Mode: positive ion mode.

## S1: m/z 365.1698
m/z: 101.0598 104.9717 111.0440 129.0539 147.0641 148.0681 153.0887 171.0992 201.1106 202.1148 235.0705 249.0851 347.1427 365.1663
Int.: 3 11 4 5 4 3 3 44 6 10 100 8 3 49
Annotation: Ion C14H31NaO7P+, likely [M+Na]+ of C14H31O7P; structure open. Confidence 0.72. Eluted at 390 s.
Peak assignments: 104.9717 H3NaO3P+; 171.0992 C7H16NaO3+; 201.1106 C8H18NaO4+; 235.0705 C7H17NaO5P+

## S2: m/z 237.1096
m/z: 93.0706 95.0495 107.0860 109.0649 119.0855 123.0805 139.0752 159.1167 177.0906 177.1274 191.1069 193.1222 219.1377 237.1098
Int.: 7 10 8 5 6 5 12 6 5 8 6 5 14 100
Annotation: Tentative composition C11H18NaO4+. The call may need more than this one scan. Confidence 0.68. Eluted at 349 s.
Peak assignments: 93.0706 C7H9+; 95.0495 C6H7O+; 107.0860 C8H11+; 109.0649 C7H9O+; 119.0855 C9H11+; 123.0805 C8H11O+; 139.0752 C8H11O2+ loss of C3H7NaO2; 177.0906 C11H13O2+ loss of H5NaO2; 237.1098 C11H18NaO4+ (precursor)

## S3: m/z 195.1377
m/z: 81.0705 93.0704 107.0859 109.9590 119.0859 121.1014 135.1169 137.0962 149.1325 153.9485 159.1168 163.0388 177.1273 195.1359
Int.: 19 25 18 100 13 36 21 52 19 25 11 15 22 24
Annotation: Ion C12H19O2+, likely [M+H]+ of C12H18O2; structure open. Confidence 0.81. Eluted at 401 s.
Peak assignments: 81.0705 C6H9+; 93.0704 C7H9+; 107.0859 C8H11+ loss of C4H8O2; 119.0859 C9H11+ loss of C3H8O2; 121.1014 C9H13+ loss of C3H6O2; 135.1169 C10H15+ loss of C2H4O2; 137.0962 C9H13O+ loss of C3H6O; 149.1325 C11H17+ loss of CH2O2; 159.1168 C12H15+ loss of 2 H2O; 177.1273 C12H17O+ loss of H2O

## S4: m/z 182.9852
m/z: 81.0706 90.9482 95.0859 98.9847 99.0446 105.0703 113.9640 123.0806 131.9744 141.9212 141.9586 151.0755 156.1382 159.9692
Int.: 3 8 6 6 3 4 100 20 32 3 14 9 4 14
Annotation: Likely iron adduct ion: FeC5H7N2O2+. A better scan would help confirm this. Confidence 0.91. Eluted at 336 s.

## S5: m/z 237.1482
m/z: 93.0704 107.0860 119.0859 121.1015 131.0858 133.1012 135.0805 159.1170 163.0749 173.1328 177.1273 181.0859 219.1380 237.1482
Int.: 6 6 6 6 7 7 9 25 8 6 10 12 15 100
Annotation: Ion C14H21O3+, likely [M+H]+ of C14H20O3; structure open. Confidence 0.89. Eluted at 394 s.
Peak assignments: 93.0704 C7H9+; 107.0860 C8H11+; 119.0859 C9H11+; 121.1015 C9H13+; 131.0858 C10H11+; 133.1012 C10H13+; 135.0805 C9H11O+; 159.1170 C12H15+ loss of C2H6O3; 163.0749 C10H11O2+ loss of C4H10O; 173.1328 C13H17+ loss of CH2O2 + H2O; 177.1273 C12H17O+ loss of C2H4O2; 181.0859 C10H13O3+ loss of C4H8; 219.1380 C14H19O2+ loss of H2O; 237.1482 C14H21O3+ (precursor)

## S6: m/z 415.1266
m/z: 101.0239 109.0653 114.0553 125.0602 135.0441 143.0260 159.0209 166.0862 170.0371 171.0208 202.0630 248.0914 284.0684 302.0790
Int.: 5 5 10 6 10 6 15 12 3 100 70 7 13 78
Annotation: Low-mass fragments fit 125.0602 C7H9O2+, 114.0553 C5H8NO2+. Candidate ion formulas, none certain: C18H24ClN2O7+ (score 0.08, explains 98%). Eluted at 407 s.

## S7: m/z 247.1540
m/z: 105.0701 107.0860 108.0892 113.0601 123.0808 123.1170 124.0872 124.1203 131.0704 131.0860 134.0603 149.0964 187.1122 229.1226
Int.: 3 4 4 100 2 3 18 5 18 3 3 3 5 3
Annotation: Ion C12H23O5+, likely [M+H]+ of C12H22O5; structure open. Confidence 0.77. Eluted at 351 s.
Peak assignments: 113.0601 C6H9O2+; 131.0704 C6H11O3+

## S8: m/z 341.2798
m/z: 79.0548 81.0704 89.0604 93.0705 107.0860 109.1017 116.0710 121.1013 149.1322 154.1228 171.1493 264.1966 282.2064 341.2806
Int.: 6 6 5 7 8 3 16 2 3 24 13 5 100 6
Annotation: Tentative composition C19H37N2O3+. Confidence 0.81. Eluted at 377 s.
Peak assignments: 79.0548 C6H7+; 81.0704 C6H9+; 93.0705 C7H9+; 107.0860 C8H11+; 116.0710 C5H10NO2+; 154.1228 C9H16NO+; 171.1493 C9H19N2O+; 264.1966 C16H26NO2+ loss of C3H11NO; 282.2064 C16H28NO3+ loss of C3H9N; 341.2806 C19H37N2O3+ (precursor)

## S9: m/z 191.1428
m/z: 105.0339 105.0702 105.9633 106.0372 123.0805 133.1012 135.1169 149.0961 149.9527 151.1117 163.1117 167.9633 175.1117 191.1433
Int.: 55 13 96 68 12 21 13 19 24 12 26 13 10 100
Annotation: Tentative composition C13H19O+. Eluted at 412 s.

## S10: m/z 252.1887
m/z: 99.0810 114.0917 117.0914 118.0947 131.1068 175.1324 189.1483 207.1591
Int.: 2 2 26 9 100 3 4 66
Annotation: Ion C12H27O5+, likely [M+H]+ of C12H26O5; structure open. What was isolated is the M+1 isotope of that ion. Confidence 0.84. Eluted at 267 s.

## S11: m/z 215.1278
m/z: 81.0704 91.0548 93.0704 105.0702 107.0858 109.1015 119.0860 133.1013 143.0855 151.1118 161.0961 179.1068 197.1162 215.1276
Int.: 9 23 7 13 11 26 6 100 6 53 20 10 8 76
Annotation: A weak lead: FA 11:2;O2, C11H18O4, [M+H]+. Confidence 0.61. Eluted at 352 s.
Peak assignments: 81.0704 C6H9+; 91.0548 C7H7+; 93.0704 C7H9+; 105.0702 C8H9+; 107.0858 C8H11+; 109.1015 C8H13+; 119.0860 C9H11+ loss of C2H8O4; 133.1013 C10H13+ loss of CH6O4; 143.0855 C11H11+ loss of H8O4; 151.1118 C10H15O+ loss of CH2O2 + H2O; 161.0961 C11H13O+ loss of 3 H2O; 179.1068 C11H15O2+ loss of 2 H2O; 215.1276 C11H19O4+ (precursor)

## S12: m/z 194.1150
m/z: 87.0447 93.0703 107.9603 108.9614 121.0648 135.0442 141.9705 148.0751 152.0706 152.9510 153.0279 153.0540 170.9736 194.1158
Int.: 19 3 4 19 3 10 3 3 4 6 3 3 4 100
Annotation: Composition C9H17NNaO2+; not identified further. This ion alone may not settle the call. Eluted at 241 s.

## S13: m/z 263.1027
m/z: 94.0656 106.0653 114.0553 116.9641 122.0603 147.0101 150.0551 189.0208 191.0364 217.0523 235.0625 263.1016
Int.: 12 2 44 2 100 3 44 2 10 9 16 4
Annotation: Tentatively Pukeleimide E, C=C1CC(=CC(=O)N2CC(OC)=CC2=O)N(C)C1=O (C13H14N2O4, [M+H]+). Confidence 0.65. Eluted at 280 s.
Ranked candidates for C13H14N2O4 [M+H]+: 65% Pukeleimide E, C=C1CC(=CC(=O)N2CC(OC)=CC2=O)N(C)C1=O; 35% something else
Peak assignments: 94.0656 C6H8N+; 114.0553 C5H8NO2+; 122.0603 C7H8NO+; 150.0551 C8H8NO2+; 263.1016 C13H15N2O4+ (precursor)

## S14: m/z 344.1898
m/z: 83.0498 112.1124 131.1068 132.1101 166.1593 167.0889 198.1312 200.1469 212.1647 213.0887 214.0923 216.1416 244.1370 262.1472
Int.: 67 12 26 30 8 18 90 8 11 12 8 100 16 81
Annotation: Ion C17H30NO4S+, likely [M+H]+ of C17H29NO4S; structure open. Confidence 0.86. Eluted at 395 s.
Peak assignments: 83.0498 C5H7O+; 112.1124 C7H14N+; 131.1068 C7H15O2+; 166.1593 C11H20N+; 167.0889 C10H15S+; 198.1312 C11H20NS+; 200.1469 C11H22NS+; 212.1647 C12H22NO2+; 216.1416 C11H22NOS+; 244.1370 C12H22NO2S+; 262.1472 C12H24NO3S+ loss of C5H6O

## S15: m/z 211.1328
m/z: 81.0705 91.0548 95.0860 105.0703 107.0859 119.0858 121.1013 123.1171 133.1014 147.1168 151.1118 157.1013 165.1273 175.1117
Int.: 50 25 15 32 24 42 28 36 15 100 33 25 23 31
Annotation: A weak lead: FA 12:2;O2, C12H20O4, [M+H-H2O]+. Confidence 0.57. Eluted at 409 s.
Peak assignments: 81.0705 C6H9+; 91.0548 C7H7+; 95.0860 C7H11+; 105.0703 C8H9+; 107.0859 C8H11+; 119.0858 C9H11+ loss of C3H8O3; 121.1013 C9H13+ loss of C3H6O3; 123.1171 C9H15+ loss of C3H4O3; 133.1014 C10H13+ loss of C2H6O3; 147.1168 C11H15+ loss of CH2O2 + H2O; 151.1118 C10H15O+ loss of C2H4O2; 157.1013 C12H13+ loss of 3 H2O; 165.1273 C11H17O+ loss of CH2O2; 175.1117 C12H15O+ loss of 2 H2O

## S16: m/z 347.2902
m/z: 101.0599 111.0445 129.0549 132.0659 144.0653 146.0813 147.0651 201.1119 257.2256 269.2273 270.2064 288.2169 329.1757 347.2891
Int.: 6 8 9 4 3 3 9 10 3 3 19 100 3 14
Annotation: Losses from the precursor: C3H9N to 288.2169. Candidate ion formulas, none certain: C18H39N2O4+ (score 0.52, explains 78%). If C18H39N2O4+: main product ions: 288.2169 C15H30NO4+, 270.2064 C15H28NO3+, 147.0651 C6H11O4+, 129.0549 C6H9O3+, 111.0445 C6H7O2+, 101.0599 C5H9O2+. Eluted at 384 s.

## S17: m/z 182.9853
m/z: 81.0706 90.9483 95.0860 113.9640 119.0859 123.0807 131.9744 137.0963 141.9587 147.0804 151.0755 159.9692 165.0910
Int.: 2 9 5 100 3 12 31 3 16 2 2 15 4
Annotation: Reads as inorganic or metal-containing ion. A better scan would help confirm this. Confidence 0.78. Eluted at 248 s.

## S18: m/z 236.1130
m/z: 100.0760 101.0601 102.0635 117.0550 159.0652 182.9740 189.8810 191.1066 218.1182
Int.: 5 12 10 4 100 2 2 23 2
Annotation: Likely triacetin, CC(=O)OCC(COC(C)=O)OC(C)=O (C9H14O6, [M+NH4]+). A better scan would help confirm this. Confidence 0.76. Eluted at 296 s.
Ranked candidates for C9H14O6 [M+NH4]+: 76% triacetin, CC(=O)OCC(COC(C)=O)OC(C)=O; 4% 1,1-diacetyloxypropan-2-yl acetate, CC(=O)OC(C)C(OC(C)=O)OC(C)=O; 20% something else
Peak assignments: 101.0601 C5H9O2+; 117.0550 C5H9O3+; 159.0652 C7H11O4+ loss of C2H7NO2

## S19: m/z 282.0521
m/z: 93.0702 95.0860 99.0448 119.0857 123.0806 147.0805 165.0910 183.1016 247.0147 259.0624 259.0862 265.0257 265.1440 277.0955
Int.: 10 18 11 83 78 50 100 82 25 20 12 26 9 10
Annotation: Losses from the precursor: NH3 to 265.0257, H2O + NH3 to 247.0147. Low-mass fragments fit 123.0806 C8H11O+, 119.0857 C9H11+, 99.0448 C5H7O2+, 95.0860 C7H11+, 93.0702 C7H9+. Eluted at 370 s.

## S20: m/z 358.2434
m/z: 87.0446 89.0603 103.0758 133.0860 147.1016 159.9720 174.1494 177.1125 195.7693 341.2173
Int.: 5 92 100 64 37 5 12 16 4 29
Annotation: Likely COCCOCCOCCOCCOCCOCCOCCO (C15H32O8, [M+NH4]+). Confidence 0.76. Eluted at 235 s.
Ranked candidates for C15H32O8 [M+NH4]+: 76% COCCOCCOCCOCCOCCOCCOCCO; 24% something else
Peak assignments: 87.0446 C4H7O2+; 89.0603 C4H9O2+; 103.0758 C5H11O2+; 133.0860 C6H13O3+; 147.1016 C7H15O3+; 174.1494 C9H20NO2+; 177.1125 C8H17O4+; 341.2173 C15H33O8+ loss of NH3

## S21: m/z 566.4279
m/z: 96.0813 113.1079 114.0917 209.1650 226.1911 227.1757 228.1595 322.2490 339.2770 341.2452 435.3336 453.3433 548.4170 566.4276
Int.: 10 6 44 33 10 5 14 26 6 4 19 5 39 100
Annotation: Tentatively O=C1CCCCCNC(=O)CCCCCNC(=O)CCCCCNC(=O)CCCCCNC(=O)CCCCCN1 (C30H55N5O5, [M+H]+). Confidence 0.58. Eluted at 289 s.
Ranked candidates for C30H55N5O5 [M+H]+: 58% O=C1CCCCCNC(=O)CCCCCNC(=O)CCCCCNC(=O)CCCCCNC(=O)CCCCCN1; 42% something else
Peak assignments: 96.0813 C6H10N+; 113.1079 C6H13N2+; 114.0917 C6H12NO+; 209.1650 C12H21N2O+; 226.1911 C12H24N3O+; 227.1757 C12H23N2O2+; 228.1595 C12H22NO3+; 322.2490 C18H32N3O2+; 339.2770 C18H35N4O2+; 341.2452 C18H33N2O4+; 435.3336 C24H43N4O3+; 453.3433 C24H45N4O4+; 548.4170 C30H54N5O4+ loss of H2O; 566.4276 C30H56N5O5+ (precursor)

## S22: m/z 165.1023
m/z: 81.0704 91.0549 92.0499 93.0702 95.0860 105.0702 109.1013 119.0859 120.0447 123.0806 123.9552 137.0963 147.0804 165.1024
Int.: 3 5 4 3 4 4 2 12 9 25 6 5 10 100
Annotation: Ion C9H13N2O+, likely [M+H]+ of C9H12N2O; structure open. Confidence 0.77. Eluted at 270 s.
Peak assignments: 81.0704 C6H9+ loss of C3H4N2O; 91.0549 C7H7+ loss of C2H6N2O; 92.0499 C6H6N+ loss of C3H7NO; 93.0702 C7H9+ loss of C2H4N2O; 95.0860 C7H11+ loss of C2H2N2O; 105.0702 C8H9+ loss of CH4N2O; 109.1013 C8H13+ loss of CN2O; 120.0447 C7H6NO+ loss of C2H7N; 123.0806 C8H11O+ loss of CH2N2; 165.1024 C9H13N2O+ (precursor)

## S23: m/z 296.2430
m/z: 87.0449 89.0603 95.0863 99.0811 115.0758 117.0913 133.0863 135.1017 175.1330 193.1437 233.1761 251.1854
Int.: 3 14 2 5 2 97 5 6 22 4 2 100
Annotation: Tentatively CCOCC(C)OCC(C)OCC(C)OCC(C)O (C14H30O5, [M+NH4]+). Confidence 0.62. Eluted at 268 s.
Ranked candidates for C14H30O5 [M+NH4]+: 62% CCOCC(C)OCC(C)OCC(C)OCC(C)O; 6% 2-[2-[2-(2-ethoxypropoxy)propoxy]propoxy]propan-1-ol, CCOC(C)COC(C)COC(C)COC(C)CO; 32% something else
Peak assignments: 89.0603 C4H9O2+; 99.0811 C6H11O+; 117.0913 C6H13O2+; 133.0863 C6H13O3+; 135.1017 C6H15O3+; 193.1437 C9H21O4+; 251.1854 C12H27O5+ loss of C2H7N

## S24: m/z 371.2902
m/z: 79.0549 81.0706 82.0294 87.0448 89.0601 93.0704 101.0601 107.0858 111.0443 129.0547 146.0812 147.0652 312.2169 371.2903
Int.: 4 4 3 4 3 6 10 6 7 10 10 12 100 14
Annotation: Tentative composition C20H39N2O4+. Confidence 0.69. Eluted at 393 s.
Peak assignments: 79.0549 C6H7+; 81.0706 C6H9+; 87.0448 C4H7O2+; 93.0704 C7H9+; 101.0601 C5H9O2+; 107.0858 C8H11+; 111.0443 C6H7O2+; 129.0547 C6H9O3+; 146.0812 C6H12NO3+; 147.0652 C6H11O4+; 312.2169 C17H30NO4+ loss of C3H9N; 371.2903 C20H39N2O4+ (precursor)

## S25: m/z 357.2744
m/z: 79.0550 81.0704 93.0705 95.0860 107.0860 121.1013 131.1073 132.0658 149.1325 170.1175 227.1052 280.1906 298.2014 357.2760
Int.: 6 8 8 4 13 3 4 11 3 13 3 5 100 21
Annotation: Losses from the precursor: C3H9N to 298.2014. Candidate ion formulas, none certain: C19H37N2O4+ (score 0.76, explains 91%). If right, neutral C19H36N2O4, [M+H]+. If C19H37N2O4+: peaks explained: 298.2014 C16H28NO4+, 280.1906 C16H26NO3+, 170.1175 C9H16NO2+, 132.0658 C5H10NO3+, 107.0860 C8H11+, 93.0705 C7H9+, 81.0704 C6H9+, 79.0550 C6H7+. Eluted at 378 s.

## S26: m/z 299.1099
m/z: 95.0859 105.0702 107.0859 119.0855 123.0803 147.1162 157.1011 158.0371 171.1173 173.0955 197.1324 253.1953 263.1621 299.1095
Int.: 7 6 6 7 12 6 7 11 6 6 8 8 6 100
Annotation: [M+Na]+ of C12H20O7; probably Triethyl citrate, CCOC(=O)CC(O)(CC(=O)OCC)C(=O)OCC or a near isomer. Confidence 0.71. Eluted at 408 s.
Ranked candidates for C12H20O7 [M+Na]+: 35% Triethyl citrate, CCOC(=O)CC(O)(CC(=O)OCC)C(=O)OCC; 65% something else
Peak assignments: 95.0859 C7H11+; 105.0702 C8H9+; 107.0859 C8H11+; 119.0855 C9H11+; 123.0803 C8H11O+; 147.1162 C11H15+; 157.1011 C12H13+; 158.0371 C10H6O2+•; 299.1095 C12H20NaO7+ (precursor)

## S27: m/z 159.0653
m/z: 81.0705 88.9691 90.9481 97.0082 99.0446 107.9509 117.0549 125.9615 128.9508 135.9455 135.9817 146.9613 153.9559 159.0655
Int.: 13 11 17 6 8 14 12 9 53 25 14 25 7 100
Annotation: Reads as inorganic or metal-containing ion. Confidence 0.80. Eluted at 288 s.

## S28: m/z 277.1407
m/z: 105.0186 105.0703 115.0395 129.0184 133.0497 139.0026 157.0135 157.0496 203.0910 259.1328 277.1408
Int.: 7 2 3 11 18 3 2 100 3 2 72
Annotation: Tentative composition C14H22NaO4+. A better scan would help confirm this. Confidence 0.68. Eluted at 408 s.
Peak assignments: 105.0186 C3H5O4+; 129.0184 C5H5O4+; 133.0497 C5H9O4+; 157.0496 C7H9O4+; 277.1408 C14H22NaO4+ (precursor)

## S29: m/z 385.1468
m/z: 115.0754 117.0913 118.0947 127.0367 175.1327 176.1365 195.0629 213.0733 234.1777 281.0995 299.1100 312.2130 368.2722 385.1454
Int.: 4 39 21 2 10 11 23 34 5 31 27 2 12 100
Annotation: Low-mass fragments fit 117.0913 C6H13O2+, 115.0754 C6H11O2+. Candidate ion formulas, none certain: C16H26NaO9+ (score 0.32, explains 69%). Eluted at 369 s.

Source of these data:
Source given for the study: environmental samples
Instrument: Q Exactive
Preparation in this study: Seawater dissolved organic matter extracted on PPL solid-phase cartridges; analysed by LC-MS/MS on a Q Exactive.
Extract: PPL solid phase extraction
Setting: coastal survey (MBHUI)
Material: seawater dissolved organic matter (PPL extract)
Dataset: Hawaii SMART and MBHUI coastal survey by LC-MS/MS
